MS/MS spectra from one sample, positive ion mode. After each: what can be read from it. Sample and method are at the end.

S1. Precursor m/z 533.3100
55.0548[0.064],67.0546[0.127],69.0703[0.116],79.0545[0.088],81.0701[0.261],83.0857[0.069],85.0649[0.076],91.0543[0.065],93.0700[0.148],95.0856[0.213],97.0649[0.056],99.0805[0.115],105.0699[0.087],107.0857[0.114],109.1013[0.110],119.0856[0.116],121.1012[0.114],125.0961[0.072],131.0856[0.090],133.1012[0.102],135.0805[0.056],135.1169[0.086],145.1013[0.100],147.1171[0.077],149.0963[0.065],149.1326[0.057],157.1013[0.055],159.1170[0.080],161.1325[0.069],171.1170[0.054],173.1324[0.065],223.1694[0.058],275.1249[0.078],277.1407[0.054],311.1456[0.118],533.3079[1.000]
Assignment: Likely formula C28H46O8 ([M+Na]+, ion C28H46NaO8+). This ion alone may not settle the call. Estimated probability 0.82. Retention 285 s.
Annotated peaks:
- 55.0548: C4H7+
- 67.0546: C5H7+
- 69.0703: C5H9+
- 79.0545: C6H7+
- 81.0701: C6H9+
- 83.0857: C6H11+
- 85.0649: C5H9O+
- 91.0543: C7H7+
- 93.0700: C7H9+
- 95.0856: C7H11+
- 97.0649: C6H9O+
- 99.0805: C6H11O+
- 105.0699: C8H9+
- 107.0857: C8H11+
- 109.1013: C8H13+
- 119.0856: C9H11+
- 125.0961: C8H13O+
- 131.0856: C10H11+
- 135.0805: C9H11O+
- 145.1013: C11H13+
- 149.0963: C10H13O+
- 149.1326: C11H17+
- 157.1013: C12H13+
- 159.1170: C12H15+
- 161.1325: C12H17+
- 171.1170: C13H15+
- 173.1324: C13H17+
- 223.1694: C14H23O2+
- 275.1249: C14H20NaO4+
- 277.1407: C14H22NaO4+
- 311.1456: C14H24NaO6+
- 533.3079: C28H46NaO8+ precursor

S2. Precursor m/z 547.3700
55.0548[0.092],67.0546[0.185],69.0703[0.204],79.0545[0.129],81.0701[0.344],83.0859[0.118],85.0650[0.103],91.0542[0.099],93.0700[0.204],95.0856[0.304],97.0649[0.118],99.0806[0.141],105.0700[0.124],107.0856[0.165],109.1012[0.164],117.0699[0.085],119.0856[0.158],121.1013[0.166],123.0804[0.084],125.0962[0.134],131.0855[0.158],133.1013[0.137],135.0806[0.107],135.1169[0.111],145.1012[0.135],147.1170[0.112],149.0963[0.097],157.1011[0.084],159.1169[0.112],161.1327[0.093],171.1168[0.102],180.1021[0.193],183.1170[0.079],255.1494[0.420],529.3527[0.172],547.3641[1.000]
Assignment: Small ions: 171.1168 C13H15+, 161.1327 C12H17+, 159.1169 C12H15+, 157.1011 C12H13+, 145.1012 C11H13+, 131.0855 C10H11+, 119.0856 C9H11+, 117.0699 C9H9+, 109.1012 C8H13+, 107.0856 C8H11+, 105.0700 C8H9+, 95.0856 C7H11+, 93.0700 C7H9+, 91.0542 C7H7+, 83.0859 C6H11+, 81.0701 C6H9+, 79.0545 C6H7+, 69.0703 C5H9+, 67.0546 C5H7+, 55.0548 C4H7+. Retention 287 s.

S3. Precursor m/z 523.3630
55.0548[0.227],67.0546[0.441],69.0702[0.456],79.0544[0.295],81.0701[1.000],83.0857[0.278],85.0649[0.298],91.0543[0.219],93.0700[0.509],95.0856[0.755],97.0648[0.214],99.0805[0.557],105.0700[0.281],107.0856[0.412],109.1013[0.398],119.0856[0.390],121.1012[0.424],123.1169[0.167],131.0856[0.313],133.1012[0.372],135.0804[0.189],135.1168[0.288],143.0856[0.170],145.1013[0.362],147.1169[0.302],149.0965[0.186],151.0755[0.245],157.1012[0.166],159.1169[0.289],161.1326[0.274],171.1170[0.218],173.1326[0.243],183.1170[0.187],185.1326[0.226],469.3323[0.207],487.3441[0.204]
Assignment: Tentative composition C30H51O7+. This ion alone may not settle the call. Estimated probability 0.70. Retention 291 s.
Annotated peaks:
- 55.0548: C4H7+
- 67.0546: C5H7+
- 69.0702: C5H9+
- 79.0544: C6H7+
- 81.0701: C6H9+
- 83.0857: C6H11+
- 85.0649: C5H9O+
- 91.0543: C7H7+
- 93.0700: C7H9+
- 95.0856: C7H11+
- 97.0648: C6H9O+
- 99.0805: C6H11O+
- 105.0700: C8H9+
- 107.0856: C8H11+
- 109.1013: C8H13+
- 119.0856: C9H11+
- 123.1169: C9H15+
- 131.0856: C10H11+
- 135.0804: C9H11O+
- 143.0856: C11H11+
- 145.1013: C11H13+
- 149.0965: C10H13O+
- 151.0755: C9H11O2+
- 157.1012: C12H13+
- 159.1169: C12H15+
- 161.1326: C12H17+
- 171.1170: C13H15+
- 173.1326: C13H17+
- 183.1170: C14H15+
- 185.1326: C14H17+
- 469.3323: C30H45O4+
- 487.3441: C30H47O5+

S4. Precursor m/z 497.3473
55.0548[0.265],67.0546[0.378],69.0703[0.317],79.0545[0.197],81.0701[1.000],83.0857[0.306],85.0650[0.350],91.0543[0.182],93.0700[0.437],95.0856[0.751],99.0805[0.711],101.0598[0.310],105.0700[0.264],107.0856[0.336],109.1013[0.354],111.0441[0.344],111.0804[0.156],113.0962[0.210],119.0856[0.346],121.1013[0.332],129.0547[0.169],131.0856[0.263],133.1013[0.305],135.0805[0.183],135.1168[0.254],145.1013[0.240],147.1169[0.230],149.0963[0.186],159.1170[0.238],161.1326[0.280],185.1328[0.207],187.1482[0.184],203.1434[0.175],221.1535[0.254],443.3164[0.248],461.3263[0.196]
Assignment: Tentative composition C28H49O7+. This ion alone may not settle the call. Estimated probability 0.75. Retention 290 s.
Annotated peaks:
- 55.0548: C4H7+
- 67.0546: C5H7+
- 69.0703: C5H9+
- 79.0545: C6H7+
- 81.0701: C6H9+
- 83.0857: C6H11+
- 85.0650: C5H9O+
- 91.0543: C7H7+
- 93.0700: C7H9+
- 95.0856: C7H11+
- 99.0805: C6H11O+
- 101.0598: C5H9O2+
- 105.0700: C8H9+
- 107.0856: C8H11+
- 109.1013: C8H13+
- 111.0441: C6H7O2+
- 111.0804: C7H11O+
- 113.0962: C7H13O+
- 119.0856: C9H11+
- 129.0547: C6H9O3+
- 131.0856: C10H11+
- 135.0805: C9H11O+
- 145.1013: C11H13+
- 149.0963: C10H13O+
- 159.1170: C12H15+
- 161.1326: C12H17+
- 185.1328: C14H17+
- 187.1482: C14H19+
- 203.1434: C14H19O+
- 221.1535: C14H21O2+
- 443.3164: C28H43O4+
- 461.3263: C28H45O5+

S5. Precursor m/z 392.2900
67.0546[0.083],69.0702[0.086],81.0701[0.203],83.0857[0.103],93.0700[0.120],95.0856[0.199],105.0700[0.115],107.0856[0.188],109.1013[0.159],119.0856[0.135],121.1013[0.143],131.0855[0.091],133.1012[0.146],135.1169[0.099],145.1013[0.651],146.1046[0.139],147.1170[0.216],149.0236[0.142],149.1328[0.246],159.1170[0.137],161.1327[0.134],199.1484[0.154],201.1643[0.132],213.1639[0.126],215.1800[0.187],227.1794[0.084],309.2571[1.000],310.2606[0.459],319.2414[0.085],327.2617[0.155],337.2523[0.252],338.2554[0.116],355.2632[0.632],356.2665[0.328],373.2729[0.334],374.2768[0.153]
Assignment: [M+H]+ of C24H38O4; probably 12-Ketolithocholic acid, CC(CCC(=O)O)C1CCC2C3CCC4CC(O)CCC4(C)C3CC(=O)C12C or a near isomer. Likely class: Steroids and steroid derivatives. What was isolated is the M+1 isotope of that ion. Estimated probability 0.78. Retention 291 s.

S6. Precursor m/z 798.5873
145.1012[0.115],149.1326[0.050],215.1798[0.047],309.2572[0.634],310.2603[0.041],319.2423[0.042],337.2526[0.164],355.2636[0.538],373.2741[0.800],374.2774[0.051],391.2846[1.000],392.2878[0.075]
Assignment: [2M+NH4]+ of C24H38O4; probably 12-Ketolithocholic acid, CC(CCC(=O)O)C1CCC2C3CCC4CC(O)CCC4(C)C3CC(=O)C12C or a near isomer. Likely class: Steroids and steroid derivatives. This ion alone may not settle the call. Estimated probability 0.78. Retention 283 s.
Annotated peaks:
- 145.1012: C11H13+
- 149.1326: C11H17+
- 215.1798: C16H23+
- 309.2572: C23H33+
- 319.2423: C24H31+
- 337.2526: C24H33O+
- 355.2636: C24H35O2+
- 373.2741: C24H37O3+
- 391.2846: C24H39O4+

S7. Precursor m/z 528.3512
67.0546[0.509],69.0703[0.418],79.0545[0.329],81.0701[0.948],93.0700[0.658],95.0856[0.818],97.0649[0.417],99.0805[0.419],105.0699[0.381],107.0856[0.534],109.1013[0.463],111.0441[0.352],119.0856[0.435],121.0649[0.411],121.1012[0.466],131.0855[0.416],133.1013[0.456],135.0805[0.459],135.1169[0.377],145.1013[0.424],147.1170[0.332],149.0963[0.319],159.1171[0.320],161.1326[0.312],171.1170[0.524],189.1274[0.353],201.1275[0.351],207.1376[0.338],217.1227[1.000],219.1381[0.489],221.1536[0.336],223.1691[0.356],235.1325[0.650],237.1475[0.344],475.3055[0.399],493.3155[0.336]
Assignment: Likely formula C28H46O8 ([M+NH4]+, ion C28H50NO8+). Estimated probability 0.89. Retention 285 s.
Annotated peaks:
- 67.0546: C5H7+
- 69.0703: C5H9+
- 79.0545: C6H7+
- 81.0701: C6H9+
- 93.0700: C7H9+
- 95.0856: C7H11+
- 97.0649: C6H9O+
- 99.0805: C6H11O+
- 105.0699: C8H9+
- 107.0856: C8H11+
- 109.1013: C8H13+
- 111.0441: C6H7O2+
- 119.0856: C9H11+
- 121.0649: C8H9O+
- 131.0855: C10H11+
- 135.0805: C9H11O+
- 145.1013: C11H13+
- 149.0963: C10H13O+
- 159.1171: C12H15+
- 161.1326: C12H17+
- 171.1170: C13H15+
- 189.1274: C13H17O+
- 201.1275: C14H17O+
- 207.1376: C13H19O2+
- 217.1227: C14H17O2+
- 219.1381: C14H19O2+
- 221.1536: C14H21O2+
- 223.1691: C14H23O2+
- 235.1325: C14H19O3+
- 237.1475: C14H21O3+
- 475.3055: C28H43O6+
- 493.3155: C28H45O7+

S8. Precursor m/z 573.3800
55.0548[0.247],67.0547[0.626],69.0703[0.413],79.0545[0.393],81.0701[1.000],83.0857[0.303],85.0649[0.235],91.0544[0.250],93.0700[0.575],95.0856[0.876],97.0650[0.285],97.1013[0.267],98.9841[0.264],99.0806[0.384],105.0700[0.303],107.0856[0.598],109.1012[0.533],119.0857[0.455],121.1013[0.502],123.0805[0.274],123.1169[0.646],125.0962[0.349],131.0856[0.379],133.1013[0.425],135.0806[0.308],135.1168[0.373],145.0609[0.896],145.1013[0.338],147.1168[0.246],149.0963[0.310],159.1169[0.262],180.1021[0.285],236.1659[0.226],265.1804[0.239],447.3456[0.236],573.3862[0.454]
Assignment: Small ions: 159.1169 C12H15+, 145.1013 C11H13+, 145.0609 C5H9N2O3+, 131.0856 C10H11+, 123.1169 C9H15+, 119.0857 C9H11+, 109.1012 C8H13+, 107.0856 C8H11+, 105.0700 C8H9+, 97.1013 C7H13+, 95.0856 C7H11+, 93.0700 C7H9+, 91.0544 C7H7+, 83.0857 C6H11+, 81.0701 C6H9+, 79.0545 C6H7+, 69.0703 C5H9+, 67.0547 C5H7+, 55.0548 C4H7+. Retention 283 s.

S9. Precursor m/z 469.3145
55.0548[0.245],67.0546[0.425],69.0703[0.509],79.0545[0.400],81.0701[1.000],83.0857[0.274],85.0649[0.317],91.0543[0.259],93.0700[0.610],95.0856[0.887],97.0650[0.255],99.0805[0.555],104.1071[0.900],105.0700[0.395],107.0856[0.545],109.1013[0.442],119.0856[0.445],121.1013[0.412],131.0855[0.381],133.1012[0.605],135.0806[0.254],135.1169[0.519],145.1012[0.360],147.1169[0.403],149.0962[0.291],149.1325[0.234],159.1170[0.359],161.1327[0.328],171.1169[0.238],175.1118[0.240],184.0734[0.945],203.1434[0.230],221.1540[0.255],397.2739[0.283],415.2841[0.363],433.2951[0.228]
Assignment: Losses from the precursor: 2 H2O to 433.2951, 3 H2O to 415.2841. Small ions: 171.1169 C13H15+, 161.1327 C12H17+, 159.1170 C12H15+, 149.1325 C11H17+, 145.1012 C11H13+, 131.0855 C10H11+, 119.0856 C9H11+, 109.1013 C8H13+, 107.0856 C8H11+, 105.0700 C8H9+, 104.1071 C5H14NO+, 95.0856 C7H11+, 93.0700 C7H9+, 91.0543 C7H7+, 83.0857 C6H11+, 81.0701 C6H9+, 79.0545 C6H7+, 69.0703 C5H9+, 67.0546 C5H7+, 55.0548 C4H7+. Retention 289 s.

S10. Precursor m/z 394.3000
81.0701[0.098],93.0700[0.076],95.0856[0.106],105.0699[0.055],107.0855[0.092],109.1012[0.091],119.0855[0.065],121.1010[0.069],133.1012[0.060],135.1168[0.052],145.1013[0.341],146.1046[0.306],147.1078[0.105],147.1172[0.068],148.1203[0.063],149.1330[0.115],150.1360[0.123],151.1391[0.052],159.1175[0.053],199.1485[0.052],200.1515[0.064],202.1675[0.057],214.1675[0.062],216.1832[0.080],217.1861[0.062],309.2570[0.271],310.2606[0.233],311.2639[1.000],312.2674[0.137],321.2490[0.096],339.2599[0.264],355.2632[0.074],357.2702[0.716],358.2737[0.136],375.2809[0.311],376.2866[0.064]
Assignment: Small ions: 159.1175 C12H15+, 149.1330 C11H17+, 145.1013 C11H13+, 119.0855 C9H11+, 109.1012 C8H13+, 107.0855 C8H11+, 105.0699 C8H9+, 95.0856 C7H11+, 93.0700 C7H9+, 81.0701 C6H9+. Retention 286 s.

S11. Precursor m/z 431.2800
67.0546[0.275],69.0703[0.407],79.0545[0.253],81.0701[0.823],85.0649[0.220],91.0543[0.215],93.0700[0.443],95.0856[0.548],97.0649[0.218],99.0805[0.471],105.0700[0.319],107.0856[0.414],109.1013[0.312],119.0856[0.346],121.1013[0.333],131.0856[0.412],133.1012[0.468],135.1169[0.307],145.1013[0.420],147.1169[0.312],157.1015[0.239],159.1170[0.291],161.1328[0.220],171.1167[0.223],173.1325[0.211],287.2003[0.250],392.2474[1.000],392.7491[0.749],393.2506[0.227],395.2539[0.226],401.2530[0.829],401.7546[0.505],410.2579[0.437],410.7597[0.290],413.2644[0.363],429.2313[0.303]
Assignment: Tentative composition C26H39O5+. This ion alone may not settle the call. Estimated probability 0.68. Retention 283 s.
Annotated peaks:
- 67.0546: C5H7+
- 69.0703: C5H9+
- 79.0545: C6H7+
- 81.0701: C6H9+
- 85.0649: C5H9O+
- 91.0543: C7H7+
- 93.0700: C7H9+
- 95.0856: C7H11+
- 97.0649: C6H9O+
- 99.0805: C6H11O+
- 105.0700: C8H9+
- 107.0856: C8H11+
- 109.1013: C8H13+
- 119.0856: C9H11+
- 131.0856: C10H11+
- 145.1013: C11H13+
- 157.1015: C12H13+
- 159.1170: C12H15+
- 161.1328: C12H17+
- 171.1167: C13H15+
- 173.1325: C13H17+
- 287.2003: C19H27O2+

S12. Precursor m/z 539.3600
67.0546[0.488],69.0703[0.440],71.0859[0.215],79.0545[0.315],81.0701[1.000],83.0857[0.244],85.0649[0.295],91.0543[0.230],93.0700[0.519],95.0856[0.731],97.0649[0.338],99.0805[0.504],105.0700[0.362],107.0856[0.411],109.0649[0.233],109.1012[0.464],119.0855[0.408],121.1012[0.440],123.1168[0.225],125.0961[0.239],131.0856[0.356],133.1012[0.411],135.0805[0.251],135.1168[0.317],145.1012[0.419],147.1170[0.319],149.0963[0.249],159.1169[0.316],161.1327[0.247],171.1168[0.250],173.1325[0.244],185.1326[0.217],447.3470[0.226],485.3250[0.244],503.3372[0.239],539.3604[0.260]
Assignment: Tentative composition C30H51O8+. This ion alone may not settle the call. Estimated probability 0.89. Retention 284 s.
Annotated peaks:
- 67.0546: C5H7+
- 69.0703: C5H9+
- 71.0859: C5H11+
- 79.0545: C6H7+
- 81.0701: C6H9+
- 83.0857: C6H11+
- 85.0649: C5H9O+
- 91.0543: C7H7+
- 93.0700: C7H9+
- 95.0856: C7H11+
- 97.0649: C6H9O+
- 99.0805: C6H11O+
- 105.0700: C8H9+
- 107.0856: C8H11+
- 109.0649: C7H9O+
- 109.1012: C8H13+
- 119.0855: C9H11+
- 123.1168: C9H15+
- 125.0961: C8H13O+
- 131.0856: C10H11+
- 135.0805: C9H11O+
- 145.1012: C11H13+
- 149.0963: C10H13O+
- 159.1169: C12H15+
- 161.1327: C12H17+
- 171.1168: C13H15+
- 173.1325: C13H17+
- 185.1326: C14H17+
- 447.3470: C28H47O4+
- 485.3250: C30H45O5+
- 503.3372: C30H47O6+
- 539.3604: C30H51O8+ precursor

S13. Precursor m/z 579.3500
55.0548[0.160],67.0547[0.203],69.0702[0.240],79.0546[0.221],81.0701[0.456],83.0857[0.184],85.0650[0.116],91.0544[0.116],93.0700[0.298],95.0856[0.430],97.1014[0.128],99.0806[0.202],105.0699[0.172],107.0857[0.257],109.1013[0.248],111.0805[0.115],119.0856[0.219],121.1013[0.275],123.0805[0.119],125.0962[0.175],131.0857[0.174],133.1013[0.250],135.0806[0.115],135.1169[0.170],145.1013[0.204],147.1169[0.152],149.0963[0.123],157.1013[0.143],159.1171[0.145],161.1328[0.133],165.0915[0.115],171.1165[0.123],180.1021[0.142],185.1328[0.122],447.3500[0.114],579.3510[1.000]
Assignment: Tentative composition C30H52NaO9+. This ion alone may not settle the call. Estimated probability 0.72. Retention 283 s.
Annotated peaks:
- 55.0548: C4H7+
- 67.0547: C5H7+
- 69.0702: C5H9+
- 79.0546: C6H7+
- 81.0701: C6H9+
- 83.0857: C6H11+
- 85.0650: C5H9O+
- 91.0544: C7H7+
- 93.0700: C7H9+
- 95.0856: C7H11+
- 97.1014: C7H13+
- 99.0806: C6H11O+
- 105.0699: C8H9+
- 107.0857: C8H11+
- 109.1013: C8H13+
- 111.0805: C7H11O+
- 119.0856: C9H11+
- 123.0805: C8H11O+
- 125.0962: C8H13O+
- 131.0857: C10H11+
- 135.0806: C9H11O+
- 145.1013: C11H13+
- 149.0963: C10H13O+
- 157.1013: C12H13+
- 159.1171: C12H15+
- 161.1328: C12H17+
- 165.0915: C10H13O2+
- 171.1165: C13H15+
- 185.1328: C14H17+
- 447.3500: C28H47O4+
- 579.3510: C30H52NaO9+ precursor

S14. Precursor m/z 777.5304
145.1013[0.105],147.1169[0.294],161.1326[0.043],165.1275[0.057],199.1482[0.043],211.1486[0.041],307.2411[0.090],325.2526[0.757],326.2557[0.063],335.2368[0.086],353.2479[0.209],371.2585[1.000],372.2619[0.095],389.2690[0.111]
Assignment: Tentative composition C48H73O8+. Estimated probability 0.90. Retention 289 s.
Annotated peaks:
- 145.1013: C11H13+
- 161.1326: C12H17+
- 165.1275: C11H17O+
- 199.1482: C15H19+
- 211.1486: C16H19+
- 307.2411: C23H31+
- 325.2526: C23H33O+
- 335.2368: C24H31O+
- 353.2479: C24H33O2+
- 371.2585: C24H35O3+
- 389.2690: C24H37O4+

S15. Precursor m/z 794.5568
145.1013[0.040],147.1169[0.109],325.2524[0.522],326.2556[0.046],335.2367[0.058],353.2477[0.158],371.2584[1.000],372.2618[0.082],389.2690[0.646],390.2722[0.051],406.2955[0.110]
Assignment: Likely formula C24H36O4 ([2M+NH4]+, ion C48H76NO8+). Likely class: Steroids and steroid derivatives. This ion alone may not settle the call. Estimated probability 0.82. Retention 289 s.
Annotated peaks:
- 145.1013: C11H13+
- 325.2524: C23H33O+
- 335.2367: C24H31O+
- 353.2477: C24H33O2+
- 371.2584: C24H35O3+
- 389.2690: C24H37O4+
- 406.2955: C24H40NO4+

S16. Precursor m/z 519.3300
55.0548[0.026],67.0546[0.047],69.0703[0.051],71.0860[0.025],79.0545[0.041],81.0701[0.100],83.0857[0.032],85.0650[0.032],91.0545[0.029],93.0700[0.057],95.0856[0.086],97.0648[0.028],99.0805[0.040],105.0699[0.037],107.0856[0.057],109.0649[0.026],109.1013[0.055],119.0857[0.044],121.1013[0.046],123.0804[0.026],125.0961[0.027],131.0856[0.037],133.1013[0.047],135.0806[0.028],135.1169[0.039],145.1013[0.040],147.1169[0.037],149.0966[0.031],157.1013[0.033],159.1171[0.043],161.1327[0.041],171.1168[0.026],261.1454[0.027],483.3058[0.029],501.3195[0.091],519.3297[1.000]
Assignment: Tentative composition C28H48NaO7+. A better scan would help confirm this. Estimated probability 0.72. Retention 285 s.
Annotated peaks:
- 55.0548: C4H7+
- 67.0546: C5H7+
- 69.0703: C5H9+
- 71.0860: C5H11+
- 79.0545: C6H7+
- 81.0701: C6H9+
- 83.0857: C6H11+
- 85.0650: C5H9O+
- 91.0545: C7H7+
- 93.0700: C7H9+
- 95.0856: C7H11+
- 97.0648: C6H9O+
- 99.0805: C6H11O+
- 105.0699: C8H9+
- 107.0856: C8H11+
- 109.0649: C7H9O+
- 109.1013: C8H13+
- 119.0857: C9H11+
- 123.0804: C8H11O+
- 125.0961: C8H13O+
- 131.0856: C10H11+
- 135.0806: C9H11O+
- 145.1013: C11H13+
- 149.0966: C10H13O+
- 157.1013: C12H13+
- 159.1171: C12H15+
- 161.1327: C12H17+
- 171.1168: C13H15+
- 261.1454: C14H22NaO3+
- 501.3195: C28H46NaO6+
- 519.3297: C28H48NaO7+ precursor

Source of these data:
MS platform: Q Exactive
Method: C18 positive ESI, Q Exactive
Run type: blank
Title: Amerindians UrbanizationGradient
MassIVE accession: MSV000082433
